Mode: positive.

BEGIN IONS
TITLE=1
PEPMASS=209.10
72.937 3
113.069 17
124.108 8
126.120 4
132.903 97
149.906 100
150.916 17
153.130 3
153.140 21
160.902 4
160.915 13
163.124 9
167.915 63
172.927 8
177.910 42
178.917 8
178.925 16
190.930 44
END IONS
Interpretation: Reads as inorganic or metal-containing ion. Confidence 0.80. RT 5.8 min.

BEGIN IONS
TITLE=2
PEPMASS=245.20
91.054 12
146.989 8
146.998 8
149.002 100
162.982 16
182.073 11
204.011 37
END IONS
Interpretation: Reads as inorganic or metal-containing ion. A better scan would help confirm this. Confidence 0.78. RT 5.8 min.

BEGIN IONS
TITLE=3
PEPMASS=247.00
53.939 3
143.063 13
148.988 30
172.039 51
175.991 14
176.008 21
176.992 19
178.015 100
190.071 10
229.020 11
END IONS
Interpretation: Reads as inorganic or metal-containing ion. A better scan would help confirm this. Confidence 0.78. RT 5.8 min.

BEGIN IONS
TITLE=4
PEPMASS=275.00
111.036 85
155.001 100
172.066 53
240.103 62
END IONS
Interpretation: Reads as inorganic or metal-containing ion. A better scan would help confirm this. Confidence 0.78. RT 5.8 min.

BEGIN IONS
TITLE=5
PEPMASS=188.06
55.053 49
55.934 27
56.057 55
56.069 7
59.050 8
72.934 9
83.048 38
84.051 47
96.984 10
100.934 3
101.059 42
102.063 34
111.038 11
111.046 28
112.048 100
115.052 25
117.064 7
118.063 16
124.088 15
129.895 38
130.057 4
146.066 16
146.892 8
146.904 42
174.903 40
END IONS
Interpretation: Reads as inorganic or metal-containing ion. A better scan would help confirm this. Confidence 0.78. RT 5.8 min.

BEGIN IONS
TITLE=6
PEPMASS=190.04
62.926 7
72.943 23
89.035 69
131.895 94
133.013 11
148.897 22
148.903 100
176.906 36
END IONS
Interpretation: Reads as inorganic or metal-containing ion. A better scan would help confirm this. Confidence 0.78. The spectrum may be mixed. RT 5.8 min.

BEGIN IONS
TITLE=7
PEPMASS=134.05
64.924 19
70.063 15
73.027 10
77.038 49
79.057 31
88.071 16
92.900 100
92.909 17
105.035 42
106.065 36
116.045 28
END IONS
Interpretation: Reads as inorganic or metal-containing ion. A better scan would help confirm this. Confidence 0.78. RT 5.8 min.

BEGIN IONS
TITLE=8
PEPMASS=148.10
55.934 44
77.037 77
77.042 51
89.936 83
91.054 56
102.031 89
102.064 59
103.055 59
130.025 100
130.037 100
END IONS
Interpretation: Reads as inorganic or metal-containing ion. A better scan would help confirm this. Confidence 0.77. RT 5.8 min.

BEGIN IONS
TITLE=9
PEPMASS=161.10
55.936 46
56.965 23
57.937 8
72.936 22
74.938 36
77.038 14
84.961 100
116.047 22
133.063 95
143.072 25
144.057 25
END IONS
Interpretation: Reads as inorganic or metal-containing ion. A better scan would help confirm this. Confidence 0.78. RT 5.8 min.

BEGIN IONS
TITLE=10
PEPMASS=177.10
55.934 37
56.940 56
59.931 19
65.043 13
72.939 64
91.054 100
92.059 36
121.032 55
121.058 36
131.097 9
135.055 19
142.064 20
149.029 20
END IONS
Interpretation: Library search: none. Formula: undetermined. Fragments with one fitting formula: 91.054 C7H7+. RT 5.8 min.

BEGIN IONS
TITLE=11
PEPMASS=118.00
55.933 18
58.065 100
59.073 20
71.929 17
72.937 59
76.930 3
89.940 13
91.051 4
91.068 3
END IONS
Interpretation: Reads as inorganic or metal-containing ion. Confidence 0.80. RT 5.8 min.

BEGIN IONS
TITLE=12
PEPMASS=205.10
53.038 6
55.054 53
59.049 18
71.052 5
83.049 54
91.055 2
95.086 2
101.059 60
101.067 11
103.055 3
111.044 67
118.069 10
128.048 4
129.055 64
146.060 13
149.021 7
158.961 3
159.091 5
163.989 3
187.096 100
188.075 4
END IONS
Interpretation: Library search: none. Formula: undetermined. Fragments with one fitting formula: 83.049 C5H7O+, 59.049 C3H7O+, 55.054 C4H7+. RT 5.8 min.

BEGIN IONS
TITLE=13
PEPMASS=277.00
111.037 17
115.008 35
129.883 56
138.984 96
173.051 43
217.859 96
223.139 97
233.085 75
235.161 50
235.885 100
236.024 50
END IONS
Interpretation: Reads as inorganic or metal-containing ion. A better scan would help confirm this. Confidence 0.78. RT 5.8 min.

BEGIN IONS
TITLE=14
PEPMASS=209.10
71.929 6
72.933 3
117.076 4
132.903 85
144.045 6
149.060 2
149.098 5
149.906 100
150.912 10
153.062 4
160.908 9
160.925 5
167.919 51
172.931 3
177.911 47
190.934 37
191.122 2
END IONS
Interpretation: Reads as inorganic or metal-containing ion. Confidence 0.80. RT 5.8 min.

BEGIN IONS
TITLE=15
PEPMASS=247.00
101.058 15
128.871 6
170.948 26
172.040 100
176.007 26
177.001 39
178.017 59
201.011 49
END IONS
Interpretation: Reads as inorganic or metal-containing ion. A better scan would help confirm this. Confidence 0.78. RT 5.8 min.

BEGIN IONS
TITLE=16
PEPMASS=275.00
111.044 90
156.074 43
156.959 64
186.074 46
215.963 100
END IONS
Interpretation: Reads as inorganic or metal-containing ion. A better scan would help confirm this. Confidence 0.78. RT 5.8 min.

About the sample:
Organism or sample type: Mus musculus
Mass spectrometer: ABI Sciex 5600 TripleTOF
This injection: treatment: none (chow diet); genotype: Ahr heterozygous (Ahr+/-); material: serum; chromatography: Reversed phase; ACQUITY UPLC BEH C18 (100 x 2.1mm,1.7um)
Project: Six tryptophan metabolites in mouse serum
